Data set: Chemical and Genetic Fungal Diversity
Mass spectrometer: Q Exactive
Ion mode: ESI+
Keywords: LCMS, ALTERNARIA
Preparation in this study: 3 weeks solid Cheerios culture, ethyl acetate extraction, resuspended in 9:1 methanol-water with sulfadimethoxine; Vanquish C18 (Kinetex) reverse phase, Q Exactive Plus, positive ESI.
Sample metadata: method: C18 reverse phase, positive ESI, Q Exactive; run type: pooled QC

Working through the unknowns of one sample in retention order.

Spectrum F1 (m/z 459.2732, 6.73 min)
strong (>30%): 191.106 [C12H15O2+ (piece *C(C)(C)c1ccc(OCC2CO2)cc1)]
medium (5-30%): 135.080 [C9H11O+] 173.096 [C12H13O+] 192.110
weak (<5%): 235.132 309.205 [C18H29O4+ (piece *C(C)(C)c1ccc(OCC(O)COCCOCCCC)cc1)] 323.163
Assignment: Likely CCCCOCCOCC(O)COc1ccc(C(C)(C)c2ccc(OCC3CO3)cc2)cc1 (C27H38O6, [M+H]+). Confidence 0.71.
Ranked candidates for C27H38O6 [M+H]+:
- CCCCOCCOCC(O)COc1ccc(C(C)(C)c2ccc(OCC3CO3)cc2)cc1 (0.71)
- other (0.29)

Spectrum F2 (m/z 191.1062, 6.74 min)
strong (>30%): 135.080 [C9H11O+ loss of C3H4O] 174.055 191.106 [C12H15O2+ (precursor)]
medium (5-30%): 107.049 [C7H7O+ loss of C5H8O] 151.039
weak (<5%): 57.034 [C3H5O+] 136.084 145.101 [C11H13+ loss of CH2O2] 147.080 [C10H11O+ loss of C2H4O] 150.054
Assignment: Composition C12H15O2+; not identified further. Confidence 1.00.

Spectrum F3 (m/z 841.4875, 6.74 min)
strong (>30%): 243.047 [C8H12NaO7+] 841.488 [C42H74NaO15+ (precursor)]
medium (5-30%): 169.047 [C6H10NaO4+] 185.042 [C6H10NaO5+] 199.057 [C7H12NaO5+] 227.052 [C8H12NaO6+] 245.063 [C8H14NaO7+] 270.107 495.291 [C25H44NaO8+] 593.365 [C31H54NaO9+]
Assignment: [M+Na]+ of C42H74O15; probably Roselipin 2B, CCC(C)CC(C)CC(C)C(OC1OC(COC(C)=O)C(O)C(O)C1O)C(C)C=C(C)C(O)C(C)C=C(C)C(O)C(C)C=C(C)C(=O)OCC(O)C(O)C(O)CO or a near isomer. Confidence 0.74.
Ranked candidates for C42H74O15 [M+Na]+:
- Roselipin 2B, CCC(C)CC(C)CC(C)C(OC1OC(COC(C)=O)C(O)C(O)C1O)C(C)C=C(C)C(O)C(C)C=C(C)C(O)C(C)C=C(C)C(=O)OCC(O)C(O)C(O)CO (0.74)
- other (0.26)

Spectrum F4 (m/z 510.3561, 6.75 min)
strong (>30%): 377.319 [C28H41+]
medium (5-30%): 69.070 [C5H9+] 157.101 [C12H13+] 159.116 [C12H15+] 171.116 [C13H15+] 184.073 339.288 [C21H39O3+] 378.323
weak (<5%): 104.107 [C5H14NO+] 253.195
Assignment: Best ion formula, uncertain: C32H48NO4+. Confidence 0.88.

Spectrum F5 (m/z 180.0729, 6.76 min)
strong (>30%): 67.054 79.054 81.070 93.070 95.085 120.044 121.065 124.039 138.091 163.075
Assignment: Best ion formula, uncertain: C10H11O3+. The selected precursor is its M+1 isotope peak. Confidence 0.68.

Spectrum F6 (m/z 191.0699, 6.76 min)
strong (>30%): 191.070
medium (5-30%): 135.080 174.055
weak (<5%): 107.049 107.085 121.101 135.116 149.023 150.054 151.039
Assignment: Likely calcium adduct ion: CaC5H15N2O3+. Confidence 0.74.

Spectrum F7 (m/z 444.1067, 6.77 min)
strong (>30%): 426.096 [C25H16NO6+ loss of H2O] 444.106 [C25H18NO7+ (precursor)]
medium (5-30%): 427.100
weak (<5%): 315.088 383.076 398.101 [C24H16NO5+ loss of CH2O2] 411.073
Assignment: Ion C25H18NO7+, likely [M+H]+ of C25H17NO7; structure open. Confidence 0.74.
Ranked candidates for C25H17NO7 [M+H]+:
- COc1ccc2c3c(n(-c4ccc(O)c(C(=O)O)c4)c(=O)c2c1OC)-c1ccccc1C3=O (0.35)
- other (0.65)

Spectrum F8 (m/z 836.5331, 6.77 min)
strong (>30%): 69.070 [C5H9+] 109.101 [C8H13+] 121.101 [C9H13+] 147.117 [C11H15+] 177.127 [C12H17O+] 392.065 [C10H18NO15+] 393.068 448.128 [C14H26NO15+] 449.131 517.194
Assignment: Best ion formula, uncertain: C42H78NO15+. Confidence 0.90.
